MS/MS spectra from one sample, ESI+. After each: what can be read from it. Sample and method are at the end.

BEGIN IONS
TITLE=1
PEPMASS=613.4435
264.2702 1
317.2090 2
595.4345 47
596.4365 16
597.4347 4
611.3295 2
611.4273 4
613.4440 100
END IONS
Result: Likely formula C36H62O6 ([M+Na]+, ion C36H62NaO6+). RT 562 s.
Peaks: 613.4440 C36H62NaO6+ (precursor); 595.4345 C36H60NaO5+ loss of H2O

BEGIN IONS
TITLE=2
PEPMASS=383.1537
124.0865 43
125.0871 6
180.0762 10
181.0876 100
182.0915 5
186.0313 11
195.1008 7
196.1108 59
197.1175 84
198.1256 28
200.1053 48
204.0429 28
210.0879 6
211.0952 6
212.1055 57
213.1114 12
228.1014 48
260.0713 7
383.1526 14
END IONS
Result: Ion formula probably C20H23N4O2S+. RT 378 s.
Peaks: 383.1526 C20H23N4O2S+ (precursor); 228.1014 C14H14NO2+; 212.1055 C14H14NO+; 180.0762 C8H10N3O2+; 124.0865 C6H10N3+

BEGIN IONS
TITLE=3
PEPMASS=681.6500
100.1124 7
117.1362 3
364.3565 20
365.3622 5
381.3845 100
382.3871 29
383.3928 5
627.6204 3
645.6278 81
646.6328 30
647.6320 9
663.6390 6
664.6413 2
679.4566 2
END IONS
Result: Tentatively CCCCCCC(O)CCCCCCCCCCC(=O)NCCCCCCNC(=O)CCCCCCCCCCC(O)CCCCCC or a related isomer (C42H84N2O4, [M+H]+). Class: Fatty Acyls. RT 579 s.
Peaks: 663.6390 C42H83N2O3+ loss of H2O; 645.6278 C42H81N2O2+ loss of 2 H2O; 381.3845 C24H49N2O+; 364.3565 C24H46NO+; 100.1124 C6H14N+
Ranked candidates for C42H84N2O4 [M+H]+: CCCCCCC(O)CCCCCCCCCCC(=O)NCCCCCCNC(=O)CCCCCCCCCCC(O)CCCCCC, p=51%; CCCCCCCCC(O)CCCCCCCCC(=O)NCCCCCCNC(=O)CCCCCCCCC(O)CCCCCCCC, p=4%; other, p=45%

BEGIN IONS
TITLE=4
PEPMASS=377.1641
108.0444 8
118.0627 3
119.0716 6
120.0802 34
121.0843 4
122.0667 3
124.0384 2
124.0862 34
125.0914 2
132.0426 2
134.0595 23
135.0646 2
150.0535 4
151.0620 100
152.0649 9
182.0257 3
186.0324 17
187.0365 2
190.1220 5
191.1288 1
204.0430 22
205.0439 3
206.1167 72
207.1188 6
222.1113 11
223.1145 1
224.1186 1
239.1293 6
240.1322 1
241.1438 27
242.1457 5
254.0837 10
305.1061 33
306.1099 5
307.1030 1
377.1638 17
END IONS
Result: Tentative formulas, best first: C18H25N4O3S+, score 0.19. Fragments with one fitting formula: 124.0862 C6H10N3+, 120.0802 C8H10N+, 108.0444 C6H6NO+. Often a marker: 120.0802 (phenylalanine immonium); isomers are possible. RT 294 s.

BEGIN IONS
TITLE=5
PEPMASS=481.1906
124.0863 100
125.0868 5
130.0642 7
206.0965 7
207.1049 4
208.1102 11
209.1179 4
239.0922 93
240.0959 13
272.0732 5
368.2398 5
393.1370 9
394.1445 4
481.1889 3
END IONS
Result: Tentative formulas, best first: C25H29N4O4S+, score 0.10. Fragments with one fitting formula: 130.0642 C9H8N+, 124.0863 C6H10N3+. RT 343 s.

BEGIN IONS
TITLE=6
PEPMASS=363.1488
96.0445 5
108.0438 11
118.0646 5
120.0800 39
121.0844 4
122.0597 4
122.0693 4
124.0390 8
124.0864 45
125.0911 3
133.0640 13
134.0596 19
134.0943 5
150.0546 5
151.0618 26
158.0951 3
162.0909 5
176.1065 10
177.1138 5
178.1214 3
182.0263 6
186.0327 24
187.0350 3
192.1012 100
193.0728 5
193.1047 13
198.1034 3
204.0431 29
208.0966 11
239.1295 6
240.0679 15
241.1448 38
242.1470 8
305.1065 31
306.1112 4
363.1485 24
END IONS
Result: Ion formula probably C17H23N4O3S+. RT 274 s.
Peaks: 363.1485 C17H23N4O3S+ (precursor); 305.1065 C14H17N4O2S+ loss of C3H6O; 241.1448 C14H17N4+; 240.0679 C11H14NO3S+; 208.0966 C11H14NO3+; 192.1012 C11H14NO2+; 182.0263 C8H8NO2S+; 176.1065 C11H14NO+; 162.0909 C10H12NO+; 151.0618 C6H7N4O+; 150.0546 C8H8NO2+; 134.0596 C8H8NO+; 133.0640 C9H9O+; 124.0864 C6H10N3+; 124.0390 C6H6NO2+; 120.0800 C8H10N+; 118.0646 C8H8N+; 108.0438 C6H6NO+; 96.0445 C5H6NO+
Ranked candidates for C17H22N4O3S [M+H]+: CC(=O)CC(C)Nc1ccc(S(=O)(=O)Nc2nc(C)cc(C)n2)cc1 (in silico), p=8%; CCC(=O)C(C)Nc1ccc(S(=O)(=O)Nc2nc(C)cc(C)n2)cc1 (in silico), p=3%; other, p=89%

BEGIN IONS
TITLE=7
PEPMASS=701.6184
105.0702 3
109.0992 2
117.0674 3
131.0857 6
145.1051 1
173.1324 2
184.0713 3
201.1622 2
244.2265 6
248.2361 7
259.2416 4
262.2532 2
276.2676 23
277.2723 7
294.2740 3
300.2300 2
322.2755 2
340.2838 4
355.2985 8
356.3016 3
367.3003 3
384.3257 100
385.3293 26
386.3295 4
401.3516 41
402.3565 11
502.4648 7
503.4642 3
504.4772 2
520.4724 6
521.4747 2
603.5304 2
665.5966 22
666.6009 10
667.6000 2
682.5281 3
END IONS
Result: Likely formula C44H80N2O4 ([M+H]+, ion C44H81N2O4+). This scan alone may not settle the call. RT 576 s.
Peaks: 665.5966 C44H77N2O2+ loss of 2 H2O; 520.4724 C33H62NO3+; 401.3516 C26H45N2O+; 384.3257 C26H42NO+; 355.2985 C25H39O+; 276.2676 C19H34N+; 259.2416 C19H31+; 248.2361 C17H30N+; 244.2265 C14H30NO2+; 131.0857 C10H11+
Ranked candidates for C44H80N2O4 [M+H]+: CCCCCCC(O)CCCCCCCCCCC(=O)NCc1cccc(CNC(=O)CCCCCCCCCCC(O)CCCCCC)c1, p=23%; CCCCCCCCCCCCCC(O)CCCC(=O)NCc1cccc(CNC(=O)CCCC(O)CCCCCCCCCCCCC)c1, p=5%; CCCCCCCC(O)CCCCCCCCCC(=O)NCc1cccc(CNC(=O)CCCCCCCCCC(O)CCCCCCC)c1, p=3%; other, p=69%

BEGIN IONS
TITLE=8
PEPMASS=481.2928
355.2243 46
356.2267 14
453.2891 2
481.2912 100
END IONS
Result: Likely formula C28H42O5 ([M+Na]+, ion C28H42NaO5+). This scan alone may not settle the call. RT 508 s.
Ranked candidates for C28H42O5 [M+Na]+: Chaxine B, CC(C)C(C)C=CC(C)C1CCC2C(=CC(=O)OC3(C)CCC(O)CC3=O)C(=O)CCC21C, p=29%; other, p=71%

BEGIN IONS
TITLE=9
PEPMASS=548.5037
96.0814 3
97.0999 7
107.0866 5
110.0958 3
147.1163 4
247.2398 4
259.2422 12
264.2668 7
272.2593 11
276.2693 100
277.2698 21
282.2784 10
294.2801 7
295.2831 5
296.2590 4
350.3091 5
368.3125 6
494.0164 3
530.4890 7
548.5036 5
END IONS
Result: Ion formula probably C35H66NO3+. This spectrum alone may not be enough to confirm it. RT 610 s.
Peaks: 548.5036 C35H66NO3+ (precursor); 530.4890 C35H64NO2+ loss of H2O; 282.2784 C18H36NO+; 276.2693 C19H34N+; 264.2668 C18H34N+; 259.2422 C19H31+; 97.0999 C7H13+

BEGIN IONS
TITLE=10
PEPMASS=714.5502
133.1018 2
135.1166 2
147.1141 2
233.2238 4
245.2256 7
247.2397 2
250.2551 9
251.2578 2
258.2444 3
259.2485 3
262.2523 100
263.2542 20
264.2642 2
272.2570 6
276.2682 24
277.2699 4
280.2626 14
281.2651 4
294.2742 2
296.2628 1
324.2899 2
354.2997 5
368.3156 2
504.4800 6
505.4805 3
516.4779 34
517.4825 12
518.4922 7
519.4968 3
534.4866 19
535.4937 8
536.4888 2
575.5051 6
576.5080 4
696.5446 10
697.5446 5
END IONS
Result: A weak lead: HexCer 34:2;O3, C40H75NO9, [M+H]+. RT 594 s.
Peaks: 534.4866 C34H64NO3+; 518.4922 C34H64NO2+; 516.4779 C34H62NO2+; 354.2997 C21H40NO3+; 280.2626 C18H34NO+; 276.2682 C19H34N+; 272.2570 C16H34NO2+; 262.2523 C18H32N+; 245.2256 C18H29+

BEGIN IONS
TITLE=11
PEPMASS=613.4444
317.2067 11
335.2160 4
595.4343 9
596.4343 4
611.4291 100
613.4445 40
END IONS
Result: Ion formula probably C36H62NaO6+. This scan alone may not settle the call. RT 565 s.

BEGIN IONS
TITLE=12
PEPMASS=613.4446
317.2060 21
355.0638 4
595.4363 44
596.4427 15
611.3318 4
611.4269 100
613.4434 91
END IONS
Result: Ion formula probably C36H62NaO6+. This scan alone may not settle the call. RT 569 s.

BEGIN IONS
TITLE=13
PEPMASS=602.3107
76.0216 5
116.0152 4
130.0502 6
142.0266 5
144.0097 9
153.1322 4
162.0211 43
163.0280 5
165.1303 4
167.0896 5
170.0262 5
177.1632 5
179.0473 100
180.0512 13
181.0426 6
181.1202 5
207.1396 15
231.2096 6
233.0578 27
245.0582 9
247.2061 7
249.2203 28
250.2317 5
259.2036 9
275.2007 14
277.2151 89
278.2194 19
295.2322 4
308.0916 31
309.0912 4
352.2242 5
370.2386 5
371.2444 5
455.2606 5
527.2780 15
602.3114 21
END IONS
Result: Ion formula probably C28H48N3O9S+. RT 311 s.
Peaks: 602.3114 C28H48N3O9S+ (precursor); 527.2780 C26H43N2O7S+ loss of C2H5NO2; 370.2386 C20H36NO3S+; 352.2242 C15H34N3O4S+; 277.2151 C18H29O2+; 275.2007 C18H27O2+; 249.2203 C17H29O+; 247.2061 C17H27O+; 231.2096 C17H27+; 181.0426 C8H9N2OS+; 177.1632 C13H21+; 170.0262 C7H8NO2S+; 162.0211 C5H8NO3S+; 130.0502 C5H8NO3+; 116.0152 C4H6NOS+; 76.0216 C2H6NS+

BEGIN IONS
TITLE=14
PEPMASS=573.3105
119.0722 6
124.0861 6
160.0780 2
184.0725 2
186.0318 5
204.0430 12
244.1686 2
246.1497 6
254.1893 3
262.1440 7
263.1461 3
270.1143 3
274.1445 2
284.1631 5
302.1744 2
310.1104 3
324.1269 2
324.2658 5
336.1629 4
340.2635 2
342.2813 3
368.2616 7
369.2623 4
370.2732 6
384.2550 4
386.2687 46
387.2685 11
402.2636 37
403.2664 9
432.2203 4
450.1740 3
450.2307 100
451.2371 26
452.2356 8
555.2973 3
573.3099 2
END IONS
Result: Tentative formulas, best first: C30H45N4O5S+, score 0.13. Fragments with one fitting formula: 124.0861 C6H10N3+. RT 434 s.

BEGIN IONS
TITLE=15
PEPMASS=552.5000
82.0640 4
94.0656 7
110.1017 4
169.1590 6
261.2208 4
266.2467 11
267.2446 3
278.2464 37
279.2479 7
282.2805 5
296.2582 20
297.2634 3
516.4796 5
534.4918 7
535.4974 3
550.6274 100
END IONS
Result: Fragments with one fitting formula: 169.1590 C11H21O+, 94.0656 C6H8N+. RT 615 s.

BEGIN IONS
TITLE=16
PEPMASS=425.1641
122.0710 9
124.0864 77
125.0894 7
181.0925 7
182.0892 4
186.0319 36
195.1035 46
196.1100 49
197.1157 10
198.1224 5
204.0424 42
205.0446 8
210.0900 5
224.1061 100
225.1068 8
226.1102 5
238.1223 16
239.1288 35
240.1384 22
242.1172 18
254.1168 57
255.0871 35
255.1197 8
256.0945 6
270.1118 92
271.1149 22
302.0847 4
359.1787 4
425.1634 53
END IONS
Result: Tentative formulas, best first: C22H25N4O3S+, score 0.46. Fragments with one fitting formula: 124.0864 C6H10N3+. RT 333 s.

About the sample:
Source given for the study: food metagenome
Acquired on: maXis
Preparation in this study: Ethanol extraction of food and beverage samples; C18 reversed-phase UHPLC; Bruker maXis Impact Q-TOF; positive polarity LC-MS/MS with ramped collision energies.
Sample metadata: material: food and beverage; extract: ethanol; method: C18 RP-UHPLC, Bruker maXis Impact Q-TOF, positive mode LC-MS/MS
Data set: Global Foodomics dataset 3500
MassIVE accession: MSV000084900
